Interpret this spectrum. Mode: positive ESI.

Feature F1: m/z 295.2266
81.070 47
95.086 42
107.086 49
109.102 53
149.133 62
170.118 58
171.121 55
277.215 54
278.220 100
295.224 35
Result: Ion C18H31O3+, likely [M+H]+ of C18H30O3; structure open. Confidence 0.83. Observed at 10.1 min.
Peak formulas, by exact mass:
295.224 = C18H31O3+ (precursor)
149.133 = C11H17+ loss of C7H14O3
109.102 = C8H13+ loss of C10H18O3
107.086 = C8H11+ loss of C10H20O3
95.086 = C7H11+
81.070 = C6H9+

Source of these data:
Source given for the study: environmental samples
Mass spectrometer: Q Exactive
Method: C18 reverse phase, Q Exactive
Material: seawater dissolved organic matter
Extract: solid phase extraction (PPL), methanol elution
Depth (m): 10
Setting: reef
Title: DOM samples from Aruba 2019
Tags: dissolved organic matter
